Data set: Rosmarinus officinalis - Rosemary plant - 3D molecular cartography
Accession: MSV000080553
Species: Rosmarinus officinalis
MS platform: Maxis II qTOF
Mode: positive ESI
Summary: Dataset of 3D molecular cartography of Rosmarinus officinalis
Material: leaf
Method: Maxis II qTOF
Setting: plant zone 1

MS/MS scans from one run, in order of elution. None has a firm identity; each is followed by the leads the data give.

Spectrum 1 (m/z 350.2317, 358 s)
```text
  m=109.100;h=13
  m=149.060;h=28
  m=150.810;h=14
  m=157.100;h=14
  m=163.077;h=122
  m=165.091;h=55 (C10H13O2+)
  m=171.077;h=13
  m=175.074;h=82 (C11H11O2+)
  m=185.138;h=11
  m=189.092;h=31
  m=191.110;h=70
  m=199.112;h=13
  m=201.137;h=15
  m=205.120;h=93
  m=205.149;h=17
  m=205.756;h=17
  m=214.141;h=21
  m=217.121;h=74 (C14H17O2+)
  m=227.142;h=19
  m=229.270;h=10
  m=245.151;h=538
  m=245.187;h=12
  m=252.250;h=13
  m=269.188;h=62 (C19H25O+ (loss of CH7NO3))
  m=284.822;h=14
  m=287.199;h=999 (C19H27O2+ (loss of CH5NO2))
  m=287.259;h=31
  m=327.076;h=14
  m=333.208;h=216 (C20H29O4+ (loss of NH3))
  m=334.216;h=10
```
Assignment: Likely Carnosic acid, CC(C)c1cc2c(c(O)c1O)C1(C(=O)O)CCCC(C)(C)C1CC2 (C20H28O4, [M+NH4]+).
Chance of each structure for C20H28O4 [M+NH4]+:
Carnosic acid, CC(C)c1cc2c(c(O)c1O)C1(C(=O)O)CCCC(C)(C)C1CC2, p=0.72
CC(C)c1cc(O)c2c(c1O)CCC1C(C)(C)CCCC21C(=O)O, p=0.07
CC(C)c1cc2c(c(O)c1O)C1(OC=O)CCCC(C)(C)C1CC2, p=0.05
not listed, p=0.16

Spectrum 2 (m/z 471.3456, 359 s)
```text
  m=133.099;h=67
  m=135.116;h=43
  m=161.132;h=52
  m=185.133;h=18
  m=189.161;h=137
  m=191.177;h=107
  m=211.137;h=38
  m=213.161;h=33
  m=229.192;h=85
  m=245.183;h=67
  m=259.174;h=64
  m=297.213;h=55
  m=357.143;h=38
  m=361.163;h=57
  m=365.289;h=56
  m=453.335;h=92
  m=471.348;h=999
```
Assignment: Composition C30H47O4+; not identified further. This scan alone may not settle the call.

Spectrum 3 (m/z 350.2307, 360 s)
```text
  m=130.069;h=65
  m=131.932;h=65
  m=149.053;h=29
  m=157.057;h=60
  m=163.078;h=242
  m=165.085;h=78
  m=167.016;h=50
  m=175.073;h=79
  m=189.089;h=107
  m=191.107;h=59 (C12H15O2+)
  m=217.112;h=92
  m=225.123;h=38
  m=245.151;h=594
  m=262.825;h=57
  m=269.200;h=91
  m=276.813;h=101
  m=287.200;h=999 (C19H27O2+ (loss of CH5NO2))
  m=291.144;h=65
  m=333.204;h=220 (C20H29O4+ (loss of NH3))
```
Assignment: [M+NH4]+ of C20H28O4; best candidate, uncertain: Carnosic acid, CC(C)c1cc2c(c(O)c1O)C1(C(=O)O)CCCC(C)(C)C1CC2. This scan alone may not settle the call.
Chance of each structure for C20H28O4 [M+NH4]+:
Carnosic acid, CC(C)c1cc2c(c(O)c1O)C1(C(=O)O)CCCC(C)(C)C1CC2, p=0.67
CC(C)c1cc(O)c2c(c1O)CCC1C(C)(C)CCCC21C(=O)O, p=0.06
CC(C)c1cc2c(c(O)c1O)C1(OC=O)CCCC(C)(C)C1CC2, p=0.05
not listed, p=0.22

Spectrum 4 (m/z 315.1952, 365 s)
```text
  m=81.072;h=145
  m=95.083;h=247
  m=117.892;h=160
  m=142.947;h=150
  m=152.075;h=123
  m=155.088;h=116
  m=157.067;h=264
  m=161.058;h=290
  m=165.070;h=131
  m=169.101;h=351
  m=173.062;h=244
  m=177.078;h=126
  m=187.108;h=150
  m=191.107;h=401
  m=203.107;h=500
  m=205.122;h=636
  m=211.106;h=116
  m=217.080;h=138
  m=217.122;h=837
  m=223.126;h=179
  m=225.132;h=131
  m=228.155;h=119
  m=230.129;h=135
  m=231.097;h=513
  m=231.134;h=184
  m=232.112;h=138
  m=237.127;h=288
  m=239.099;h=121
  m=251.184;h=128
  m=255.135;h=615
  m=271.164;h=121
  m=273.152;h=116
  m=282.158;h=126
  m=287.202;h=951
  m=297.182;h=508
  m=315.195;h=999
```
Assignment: Composition C20H27O3+; not identified further.

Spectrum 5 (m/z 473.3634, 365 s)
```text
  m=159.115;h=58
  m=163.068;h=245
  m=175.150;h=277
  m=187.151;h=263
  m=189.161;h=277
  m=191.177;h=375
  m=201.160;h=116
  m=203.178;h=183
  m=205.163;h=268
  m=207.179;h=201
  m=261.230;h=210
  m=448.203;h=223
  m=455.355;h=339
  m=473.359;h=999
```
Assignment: Composition C30H49O4+; not identified further. Much of the strong signal is not assigned to this ion.

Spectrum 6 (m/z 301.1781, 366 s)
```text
  m=123.078;h=8
  m=157.058;h=44
  m=157.157;h=30
  m=195.082;h=27
  m=201.083;h=51
  m=213.132;h=44
  m=215.102;h=30
  m=217.115;h=48
  m=231.140;h=56
  m=241.121;h=118 (C16H17O2+ (loss of C3H8O))
  m=253.123;h=47 (C17H17O2+ (loss of C2H8O))
  m=257.012;h=25
  m=257.248;h=39
  m=259.135;h=812 (C16H19O3+ (loss of C3H6))
  m=259.715;h=19
  m=283.157;h=38
  m=301.179;h=999 (C19H25O3+ (precursor))
```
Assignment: [M+H]+ of C19H24O3; best candidate, uncertain: Sageone, CC(C)c1cc2c(c(O)c1O)C1=C(CC2)C(C)(C)CCC1=O. This scan alone may not settle the call.
Chance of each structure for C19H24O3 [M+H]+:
Sageone, CC(C)c1cc2c(c(O)c1O)C1=C(CC2)C(C)(C)CCC1=O, p=0.53
CCCC12c3c4ccc(OC)c3OC1C(=O)CCC2C(C)C4, p=0.03
not listed, p=0.44

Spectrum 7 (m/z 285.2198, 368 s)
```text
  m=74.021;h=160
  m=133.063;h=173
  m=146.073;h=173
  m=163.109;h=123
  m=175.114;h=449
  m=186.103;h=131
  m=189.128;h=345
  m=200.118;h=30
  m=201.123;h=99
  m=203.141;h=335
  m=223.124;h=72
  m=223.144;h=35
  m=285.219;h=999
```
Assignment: Best ion formula, uncertain: C20H29O+. This scan alone may not settle the call.

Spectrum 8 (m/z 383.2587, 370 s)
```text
  m=83.050;h=24
  m=91.057;h=24
  m=95.085;h=36
  m=107.053;h=18
  m=109.103;h=20
  m=119.089;h=14
  m=121.067;h=25
  m=145.067;h=21
  m=147.081;h=29
  m=157.065;h=19
  m=157.101;h=15
  m=171.075;h=24
  m=171.123;h=17
  m=175.109;h=41
  m=181.101;h=23
  m=185.137;h=17
  m=187.149;h=87 (C14H19+)
  m=189.129;h=144
  m=195.118;h=18
  m=199.114;h=36
  m=199.149;h=27
  m=199.177;h=15
  m=201.128;h=37 (C14H17O+)
  m=203.140;h=39
  m=212.162;h=14
  m=213.127;h=20
  m=215.141;h=144 (C15H19O+)
  m=223.152;h=20
  m=227.145;h=47
  m=241.161;h=53
  m=241.190;h=29
  m=265.193;h=30
  m=283.206;h=916 (C20H27O+)
  m=284.211;h=15
  m=301.210;h=38
  m=383.259;h=999 (C25H35O3+ (precursor))
```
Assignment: Best ion formula, uncertain: C25H35O3+.
